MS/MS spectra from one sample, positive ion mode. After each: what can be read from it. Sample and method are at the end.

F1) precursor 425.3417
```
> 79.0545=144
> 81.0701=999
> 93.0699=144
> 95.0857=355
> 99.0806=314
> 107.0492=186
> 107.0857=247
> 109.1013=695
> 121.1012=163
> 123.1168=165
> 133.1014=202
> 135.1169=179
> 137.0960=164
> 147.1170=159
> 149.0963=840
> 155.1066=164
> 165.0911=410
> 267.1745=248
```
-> Tentatively alpha-Tocotrienol, CC(C)=CCCC(C)=CCCC(C)=CCCC1(C)CCc2c(C)c(O)c(C)c(C)c2O1 or a related isomer (C29H44O2, [M+H]+). Estimated probability 0.50. tR 524 s.
Peak assignments: m/z 79.0545 C6H7+ | m/z 81.0701 C6H9+ | m/z 93.0699 C7H9+ | m/z 95.0857 C7H11+ | m/z 99.0806 C6H11O+ | m/z 107.0492 C7H7O+ | m/z 107.0857 C8H11+ | m/z 109.1013 C8H13+ | m/z 123.1168 C9H15+ | m/z 133.1014 C10H13+ | m/z 135.1169 C10H15+ | m/z 137.0960 C9H13O+ | m/z 147.1170 C11H15+ | m/z 149.0963 C10H13O+ | m/z 155.1066 C9H15O2+ | m/z 165.0911 C10H13O2+ | m/z 267.1745 C19H23O+
Structure candidates, most likely first: alpha-Tocotrienol, CC(C)=CCCC(C)=CCCC(C)=CCCC1(C)CCc2c(C)c(O)c(C)c(C)c2O1 as [M+H]+ 0.24 | CC(C)=CCCC(C)=CCCC(C)=CCCC(C)(O)CCc1c(C)c(O)c(C)c(C)c1O as [M+H-H2O]+ 0.08 | CC(C)=CCCC(C)=CCCC(C)=CCCC(C)(O)CCc1c(C)c(C)c(O)c(O)c1C as [M+H-H2O]+ 0.07 | CC(C)=CCCC(C)=CCCC(C)=CCCC(C)(O)CCc1c(C)c(C)c(C)c(O)c1O as [M+H-H2O]+ 0.05 | C=CC(=C(C)CCC=C(C)CCCC(C)C)C1(C)CCc2c(C)c(O)c(C)c(C)c2O1 as [M+H]+ 0.05 | something else 0.51

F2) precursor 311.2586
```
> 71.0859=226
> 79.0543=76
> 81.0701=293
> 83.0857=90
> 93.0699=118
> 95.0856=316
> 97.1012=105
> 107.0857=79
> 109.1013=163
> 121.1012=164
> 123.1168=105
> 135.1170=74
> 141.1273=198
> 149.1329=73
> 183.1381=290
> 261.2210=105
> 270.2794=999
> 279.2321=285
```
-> Composition C19H35O3+; not identified further. Estimated probability 1.00. tR 525 s.
Peak assignments: m/z 71.0859 C5H11+ | m/z 79.0543 C6H7+ | m/z 81.0701 C6H9+ | m/z 83.0857 C6H11+ | m/z 93.0699 C7H9+ | m/z 95.0856 C7H11+ | m/z 97.1012 C7H13+ | m/z 107.0857 C8H11+ | m/z 109.1013 C8H13+ | m/z 123.1168 C9H15+ | m/z 135.1170 C10H15+ | m/z 141.1273 C9H17O+ | m/z 149.1329 C11H17+ | m/z 183.1381 C11H19O2+ | m/z 261.2210 C18H29O+ | m/z 279.2321 C18H31O2+

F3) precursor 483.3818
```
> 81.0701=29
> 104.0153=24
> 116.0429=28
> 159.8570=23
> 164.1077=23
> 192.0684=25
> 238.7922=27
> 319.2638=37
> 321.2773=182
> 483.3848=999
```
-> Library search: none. Formula: undetermined. Low-mass fragments fit 164.1077 C10H14NO+, 81.0701 C6H9+. tR 526 s.

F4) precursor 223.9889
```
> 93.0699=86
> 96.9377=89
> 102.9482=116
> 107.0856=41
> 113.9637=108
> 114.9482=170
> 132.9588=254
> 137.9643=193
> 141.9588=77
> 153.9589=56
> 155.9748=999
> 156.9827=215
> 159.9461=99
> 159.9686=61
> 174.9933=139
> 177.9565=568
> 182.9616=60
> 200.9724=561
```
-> Reads as inorganic or metal-containing ion. Estimated probability 0.80. tR 527 s.

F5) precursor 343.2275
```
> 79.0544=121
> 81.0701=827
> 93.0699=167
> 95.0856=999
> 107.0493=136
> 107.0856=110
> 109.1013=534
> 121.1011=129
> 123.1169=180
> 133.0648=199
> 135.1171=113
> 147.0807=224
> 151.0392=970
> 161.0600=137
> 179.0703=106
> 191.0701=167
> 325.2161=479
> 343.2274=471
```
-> Tentatively C=CCC=CCC=CCCCCCCCc1cccc(O)c1C(=O)O or a related isomer (C22H30O3, [M+H]+). Estimated probability 0.54. tR 528 s.
Peak assignments: m/z 79.0544 C6H7+ | m/z 81.0701 C6H9+ | m/z 93.0699 C7H9+ | m/z 95.0856 C7H11+ | m/z 107.0493 C7H7O+ | m/z 107.0856 C8H11+ | m/z 109.1013 C8H13+ | m/z 123.1169 C9H15+ | m/z 133.0648 C9H9O+ | m/z 135.1171 C10H15+ | m/z 147.0807 C10H11O+ | m/z 151.0392 C8H7O3+ | m/z 161.0600 C10H9O2+ | m/z 179.0703 C10H11O3+ | m/z 191.0701 C11H11O3+ | m/z 325.2161 C22H29O2+ | m/z 343.2274 precursor
Structure candidates, most likely first: C=CCC=CCC=CCCCCCCCc1cccc(O)c1C(=O)O as [M+H]+ 0.54 | CCCC(O)C=CC=CCCCCCCCc1cccc(O)c1C(=O)O as [M+H-H2O]+ 0.04 | something else 0.42

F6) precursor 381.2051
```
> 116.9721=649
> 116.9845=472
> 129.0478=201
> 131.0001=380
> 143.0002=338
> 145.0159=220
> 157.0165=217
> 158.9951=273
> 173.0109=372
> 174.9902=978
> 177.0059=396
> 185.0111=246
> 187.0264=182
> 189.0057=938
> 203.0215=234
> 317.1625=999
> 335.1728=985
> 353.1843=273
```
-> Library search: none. Formula: undetermined. tR 530 s.

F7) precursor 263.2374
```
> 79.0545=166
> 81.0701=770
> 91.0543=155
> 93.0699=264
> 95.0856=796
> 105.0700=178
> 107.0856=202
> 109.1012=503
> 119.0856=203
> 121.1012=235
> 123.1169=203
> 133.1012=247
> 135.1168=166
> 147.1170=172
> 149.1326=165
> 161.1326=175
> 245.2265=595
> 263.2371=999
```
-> Tentatively the lipid FA 18:2 (C18H32O2, [M+H-H2O]+). Estimated probability 0.68. tR 530 s.
Peak assignments: m/z 79.0545 C6H7+ | m/z 81.0701 C6H9+ | m/z 91.0543 C7H7+ | m/z 93.0699 C7H9+ | m/z 95.0856 C7H11+ | m/z 105.0700 C8H9+ | m/z 107.0856 C8H11+ | m/z 109.1012 C8H13+ | m/z 119.0856 C9H11+ | m/z 123.1169 C9H15+ | m/z 133.1012 C10H13+ | m/z 135.1168 C10H15+ | m/z 147.1170 C11H15+ | m/z 149.1326 C11H17+ | m/z 161.1326 C12H17+ | m/z 245.2265 C18H29+ | m/z 263.2371 precursor

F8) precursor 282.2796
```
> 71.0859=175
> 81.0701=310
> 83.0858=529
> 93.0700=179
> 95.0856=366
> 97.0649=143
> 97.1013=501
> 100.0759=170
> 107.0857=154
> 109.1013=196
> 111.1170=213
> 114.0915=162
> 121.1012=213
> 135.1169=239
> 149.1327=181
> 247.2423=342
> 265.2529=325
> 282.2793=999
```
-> Tentatively the lipid FA 18:1 amide (C18H35NO, [M+H]+). Estimated probability 0.52. tR 531 s.
Peak assignments: m/z 71.0859 C5H11+ | m/z 81.0701 C6H9+ | m/z 83.0858 C6H11+ | m/z 93.0700 C7H9+ | m/z 95.0856 C7H11+ | m/z 97.0649 C6H9O+ | m/z 97.1013 C7H13+ | m/z 100.0759 C5H10NO+ | m/z 107.0857 C8H11+ | m/z 109.1013 C8H13+ | m/z 111.1170 C8H15+ | m/z 114.0915 C6H12NO+ | m/z 135.1169 C10H15+ | m/z 149.1327 C11H17+ | m/z 247.2423 C18H31+ | m/z 265.2529 C18H33O+ | m/z 282.2793 precursor

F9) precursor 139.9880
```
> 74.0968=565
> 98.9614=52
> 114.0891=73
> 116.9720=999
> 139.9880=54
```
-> Reads as inorganic or metal-containing ion. This scan alone may not settle the call. Estimated probability 0.78. tR 531 s.

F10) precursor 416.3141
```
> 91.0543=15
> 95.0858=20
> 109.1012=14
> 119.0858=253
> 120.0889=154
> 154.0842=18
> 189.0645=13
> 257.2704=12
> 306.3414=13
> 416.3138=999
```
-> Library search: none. Formula: undetermined. Low-mass fragments fit 119.0858 C9H11+, 109.1012 C8H13+, 95.0858 C7H11+, 91.0543 C7H7+. tR 532 s.

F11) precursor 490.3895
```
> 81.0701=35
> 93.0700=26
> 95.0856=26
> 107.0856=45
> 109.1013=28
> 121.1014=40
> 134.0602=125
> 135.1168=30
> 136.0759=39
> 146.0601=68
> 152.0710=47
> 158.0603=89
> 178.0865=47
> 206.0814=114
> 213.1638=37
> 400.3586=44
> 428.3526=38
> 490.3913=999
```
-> Composition C30H52NO4+; not identified further. This scan alone may not settle the call. Estimated probability 0.96. tR 534 s.
Peak assignments: m/z 81.0701 C6H9+ | m/z 93.0700 C7H9+ | m/z 95.0856 C7H11+ | m/z 107.0856 C8H11+ | m/z 109.1013 C8H13+ | m/z 134.0602 C8H8NO+ | m/z 135.1168 C10H15+ | m/z 136.0759 C8H10NO+ | m/z 146.0601 C9H8NO+ | m/z 152.0710 C8H10NO2+ | m/z 158.0603 C10H8NO+ | m/z 178.0865 C10H12NO2+ | m/z 206.0814 C11H12NO3+ | m/z 213.1638 C16H21+ | m/z 400.3586 C27H46NO+ | m/z 428.3526 C28H46NO2+ | m/z 490.3913 precursor

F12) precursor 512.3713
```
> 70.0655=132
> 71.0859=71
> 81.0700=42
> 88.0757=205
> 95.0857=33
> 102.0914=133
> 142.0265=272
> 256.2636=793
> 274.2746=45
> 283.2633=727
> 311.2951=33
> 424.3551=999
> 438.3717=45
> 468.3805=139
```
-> Ion formula probably C30H51NNaO4+. This ion alone may not settle the call. Estimated probability 0.77. tR 534 s.
Peak assignments: m/z 70.0655 C4H8N+ | m/z 71.0859 C5H11+ | m/z 81.0700 C6H9+ | m/z 88.0757 C4H10NO+ | m/z 102.0914 C5H12NO+ | m/z 142.0265 C7H5NNaO+ | m/z 256.2636 C16H34NO+ | m/z 274.2746 C16H36NO2+ | m/z 283.2633 C18H35O2+ | m/z 424.3551 C27H47NNaO+ | m/z 438.3717 C28H49NNaO+ | m/z 468.3805 C29H51NNaO2+

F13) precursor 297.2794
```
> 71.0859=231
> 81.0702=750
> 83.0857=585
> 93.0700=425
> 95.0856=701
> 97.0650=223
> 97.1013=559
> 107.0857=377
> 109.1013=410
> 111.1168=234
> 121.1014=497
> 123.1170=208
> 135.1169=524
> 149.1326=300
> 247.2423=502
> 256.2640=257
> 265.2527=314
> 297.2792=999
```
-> Likely formula C19H36O2 ([M+H]+, ion C19H37O2+). Estimated probability 0.94. tR 534 s.
Peak assignments: m/z 71.0859 C5H11+ | m/z 81.0702 C6H9+ | m/z 83.0857 C6H11+ | m/z 93.0700 C7H9+ | m/z 95.0856 C7H11+ | m/z 97.0650 C6H9O+ | m/z 97.1013 C7H13+ | m/z 107.0857 C8H11+ | m/z 109.1013 C8H13+ | m/z 111.1168 C8H15+ | m/z 123.1170 C9H15+ | m/z 135.1169 C10H15+ | m/z 149.1326 C11H17+ | m/z 247.2423 C18H31+ | m/z 265.2527 C18H33O+ | m/z 297.2792 precursor

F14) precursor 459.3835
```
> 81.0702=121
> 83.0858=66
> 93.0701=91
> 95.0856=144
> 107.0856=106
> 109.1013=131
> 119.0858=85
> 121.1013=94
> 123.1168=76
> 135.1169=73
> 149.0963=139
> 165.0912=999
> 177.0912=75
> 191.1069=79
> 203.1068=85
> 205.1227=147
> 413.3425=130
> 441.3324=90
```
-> Likely formula C30H50O3 ([M+H]+, ion C30H51O3+). Estimated probability 0.82. tR 537 s.
Peak assignments: m/z 81.0702 C6H9+ | m/z 83.0858 C6H11+ | m/z 93.0701 C7H9+ | m/z 95.0856 C7H11+ | m/z 107.0856 C8H11+ | m/z 109.1013 C8H13+ | m/z 119.0858 C9H11+ | m/z 123.1168 C9H15+ | m/z 135.1169 C10H15+ | m/z 149.0963 C10H13O+ | m/z 165.0912 C10H13O2+ | m/z 177.0912 C11H13O2+ | m/z 191.1069 C12H15O2+ | m/z 203.1068 C13H15O2+ | m/z 205.1227 C13H17O2+ | m/z 413.3425 C28H45O2+
Structure candidates for C30H50O3 [M+H]+, most likely first: CC(=O)C(C)CCCC(C)CCCC(C)CCCC1(C)CCc2c(C)c(O)c(C)c(C)c2O1 0.12 | something else 0.88

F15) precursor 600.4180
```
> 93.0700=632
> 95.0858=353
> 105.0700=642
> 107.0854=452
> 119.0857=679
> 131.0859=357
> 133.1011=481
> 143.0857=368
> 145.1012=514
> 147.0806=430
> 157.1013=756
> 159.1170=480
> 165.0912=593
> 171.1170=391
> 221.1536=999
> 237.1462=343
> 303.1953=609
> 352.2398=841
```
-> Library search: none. Tentative formulas, best first: C36H59NO4P+, score 0.13. Low-mass fragments fit 171.1170 C13H15+, 159.1170 C12H15+, 157.1013 C12H13+, 145.1012 C11H13+, 143.0857 C11H11+, 133.1011 C10H13+, 131.0859 C10H11+, 119.0857 C9H11+, 107.0854 C8H11+, 105.0700 C8H9+, 95.0858 C7H11+, 93.0700 C7H9+. tR 538 s.

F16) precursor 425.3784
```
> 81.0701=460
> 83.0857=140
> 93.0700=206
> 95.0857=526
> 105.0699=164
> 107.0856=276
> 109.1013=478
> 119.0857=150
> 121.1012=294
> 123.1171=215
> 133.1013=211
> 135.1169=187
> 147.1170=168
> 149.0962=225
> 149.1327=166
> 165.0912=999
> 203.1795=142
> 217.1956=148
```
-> Composition C30H49O+; not identified further. Estimated probability 1.00. tR 539 s.
Peak assignments: m/z 81.0701 C6H9+ | m/z 83.0857 C6H11+ | m/z 93.0700 C7H9+ | m/z 95.0857 C7H11+ | m/z 105.0699 C8H9+ | m/z 107.0856 C8H11+ | m/z 109.1013 C8H13+ | m/z 119.0857 C9H11+ | m/z 123.1171 C9H15+ | m/z 133.1013 C10H13+ | m/z 135.1169 C10H15+ | m/z 147.1170 C11H15+ | m/z 149.0962 C10H13O+ | m/z 149.1327 C11H17+ | m/z 203.1795 C15H23+ | m/z 217.1956 C16H25+

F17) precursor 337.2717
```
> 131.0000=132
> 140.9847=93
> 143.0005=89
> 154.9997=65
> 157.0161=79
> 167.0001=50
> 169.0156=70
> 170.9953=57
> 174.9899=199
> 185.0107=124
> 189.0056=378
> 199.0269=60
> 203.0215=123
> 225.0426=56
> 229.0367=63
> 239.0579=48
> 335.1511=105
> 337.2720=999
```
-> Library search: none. Formula: undetermined. tR 542 s.

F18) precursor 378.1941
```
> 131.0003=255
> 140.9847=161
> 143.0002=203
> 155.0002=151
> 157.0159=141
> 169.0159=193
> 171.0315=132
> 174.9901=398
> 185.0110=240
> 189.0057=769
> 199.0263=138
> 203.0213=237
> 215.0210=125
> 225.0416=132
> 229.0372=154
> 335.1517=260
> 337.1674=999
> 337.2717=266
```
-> Reads as metal adduct ion. Estimated probability 0.69. tR 542 s.

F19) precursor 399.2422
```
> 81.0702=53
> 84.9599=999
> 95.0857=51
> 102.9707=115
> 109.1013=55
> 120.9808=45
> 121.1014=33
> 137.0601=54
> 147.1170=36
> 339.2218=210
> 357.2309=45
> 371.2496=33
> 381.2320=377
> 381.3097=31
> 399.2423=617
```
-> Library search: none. Formula: undetermined. Precursor loses H2O to 381.2320, C2H4O2 to 339.2218. Low-mass fragments fit 137.0601 C8H9O2+, 109.1013 C8H13+, 95.0857 C7H11+, 81.0702 C6H9+. tR 543 s.

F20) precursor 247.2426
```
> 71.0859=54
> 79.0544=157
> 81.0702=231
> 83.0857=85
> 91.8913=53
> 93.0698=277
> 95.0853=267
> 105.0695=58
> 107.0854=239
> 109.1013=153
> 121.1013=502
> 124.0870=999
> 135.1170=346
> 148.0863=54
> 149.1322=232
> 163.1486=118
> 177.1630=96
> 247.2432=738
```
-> Composition C18H31+; not identified further. May be an in-source fragment. Estimated probability 1.00. tR 548 s.
Peak assignments: m/z 71.0859 C5H11+ | m/z 79.0544 C6H7+ | m/z 81.0702 C6H9+ | m/z 83.0857 C6H11+ | m/z 93.0698 C7H9+ | m/z 95.0853 C7H11+ | m/z 105.0695 C8H9+ | m/z 107.0854 C8H11+ | m/z 109.1013 C8H13+ | m/z 135.1170 C10H15+ | m/z 149.1322 C11H17+ | m/z 163.1486 C12H19+ | m/z 177.1630 C13H21+ | m/z 247.2432 precursor

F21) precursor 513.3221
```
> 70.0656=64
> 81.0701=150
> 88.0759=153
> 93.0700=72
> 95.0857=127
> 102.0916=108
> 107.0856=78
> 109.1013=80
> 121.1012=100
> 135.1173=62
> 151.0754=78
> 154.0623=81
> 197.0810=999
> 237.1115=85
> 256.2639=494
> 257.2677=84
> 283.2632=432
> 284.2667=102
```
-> Ion formula probably C31H45O6+. This ion alone may not settle the call. Estimated probability 0.69. tR 550 s.
Peak assignments: m/z 81.0701 C6H9+ | m/z 93.0700 C7H9+ | m/z 95.0857 C7H11+ | m/z 107.0856 C8H11+ | m/z 109.1013 C8H13+ | m/z 135.1173 C10H15+ | m/z 151.0754 C9H11O2+ | m/z 197.0810 C10H13O4+ | m/z 237.1115 C13H17O4+ | m/z 283.2632 C18H35O2+

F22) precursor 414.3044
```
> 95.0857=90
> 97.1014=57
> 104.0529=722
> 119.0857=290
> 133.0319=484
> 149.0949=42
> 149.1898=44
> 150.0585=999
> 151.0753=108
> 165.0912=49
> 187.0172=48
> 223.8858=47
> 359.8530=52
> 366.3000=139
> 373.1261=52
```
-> Likely the lipid FA 18:1 amide of methionine (C23H43NO3S, [M+H]+). Estimated probability 0.76. tR 551 s.
Peak assignments: m/z 95.0857 C7H11+ | m/z 97.1014 C7H13+ | m/z 104.0529 C4H10NS+ | m/z 119.0857 C9H11+ | m/z 133.0319 C5H9O2S+ | m/z 150.0585 C5H12NO2S+ | m/z 151.0753 C9H11O2+ | m/z 165.0912 C10H13O2+ | m/z 366.3000 C22H40NO3+

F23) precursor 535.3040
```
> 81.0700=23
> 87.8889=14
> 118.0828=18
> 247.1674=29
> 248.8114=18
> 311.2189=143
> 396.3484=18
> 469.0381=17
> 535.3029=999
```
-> Ion formula probably C31H44NaO6+. This scan alone may not settle the call. Estimated probability 0.74. tR 552 s.
Peak assignments: m/z 81.0700 C6H9+ | m/z 247.1674 C14H24NaO2+ | m/z 311.2189 C16H32NaO4+ | m/z 535.3029 precursor

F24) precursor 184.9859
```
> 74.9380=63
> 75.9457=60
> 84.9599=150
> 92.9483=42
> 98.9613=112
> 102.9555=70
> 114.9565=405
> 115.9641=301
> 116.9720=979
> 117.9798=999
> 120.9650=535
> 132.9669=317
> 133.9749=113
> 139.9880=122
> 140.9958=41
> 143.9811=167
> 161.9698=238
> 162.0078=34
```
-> Reads as inorganic or metal-containing ion. Estimated probability 0.80. tR 553 s.

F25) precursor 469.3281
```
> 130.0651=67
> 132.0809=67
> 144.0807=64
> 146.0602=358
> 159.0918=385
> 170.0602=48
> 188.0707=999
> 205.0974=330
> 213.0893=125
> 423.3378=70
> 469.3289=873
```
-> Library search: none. Formula: undetermined. Low-mass fragments fit 159.0918 C10H11N2+, 144.0807 C10H10N+, 132.0809 C9H10N+, 130.0651 C9H8N+. tR 555 s.

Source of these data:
The study covers: Homo sapiens, Solanum lycopersicum
Acquired on: Q Exactive
Preparation in this study: Extraction in 70/30 MeOH/water, Oasis HLB SPE, resuspended with amitriptyline internal standard. UHPLC Kinetex C18 or C18 polar column, water/acetonitrile with formic acid, Q Exactive positive mode, data-dependent MS2.
Sample metadata: method: C18-RTshift chromatography, positive mode, Q Exactive; extract: 70/30 methanol/water, SPE; group: mixture percent fecal 1_fecal 2_tomato_serum: 0_50_0_50; material: mixture of extracts
Dataset: Gradient benchmark dataset for ordination methods (q-Orbitrap data only)
